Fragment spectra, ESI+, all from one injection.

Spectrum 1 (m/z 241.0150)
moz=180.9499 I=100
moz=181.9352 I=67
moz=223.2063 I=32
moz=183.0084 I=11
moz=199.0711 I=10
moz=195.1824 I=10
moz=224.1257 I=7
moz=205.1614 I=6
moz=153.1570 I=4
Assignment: Likely inorganic or metal-containing ion. Confidence 0.80. Elutes at 5207 s.

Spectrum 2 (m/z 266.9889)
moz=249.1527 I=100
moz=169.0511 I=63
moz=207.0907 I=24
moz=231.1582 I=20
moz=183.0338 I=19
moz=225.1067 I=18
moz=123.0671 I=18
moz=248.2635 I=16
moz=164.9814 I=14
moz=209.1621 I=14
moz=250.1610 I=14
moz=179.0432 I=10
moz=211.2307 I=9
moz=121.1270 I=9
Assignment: Likely inorganic or metal-containing ion. This scan alone may not settle the call. Confidence 0.78. Elutes at 5209 s.

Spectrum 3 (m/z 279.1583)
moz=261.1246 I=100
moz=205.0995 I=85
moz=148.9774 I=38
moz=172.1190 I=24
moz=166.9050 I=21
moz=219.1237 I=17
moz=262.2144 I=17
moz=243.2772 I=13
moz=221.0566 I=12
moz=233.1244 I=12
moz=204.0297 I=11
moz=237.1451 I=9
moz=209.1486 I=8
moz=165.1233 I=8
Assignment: By mass alone: 172.1190 C6H14N5O+. No confident formula. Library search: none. Elutes at 5204 s.

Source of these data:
Organism or sample type: Homo sapiens
Mass spectrometer: LTQ Orbitrap Velos
Preparation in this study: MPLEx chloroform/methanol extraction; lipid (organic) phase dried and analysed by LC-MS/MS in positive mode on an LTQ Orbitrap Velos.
Treatment: MERS-CoV delta35 mutant infection
Method: lipidomics, positive mode
Material: Calu-3 2B4 cells
Time: 0 hours
Data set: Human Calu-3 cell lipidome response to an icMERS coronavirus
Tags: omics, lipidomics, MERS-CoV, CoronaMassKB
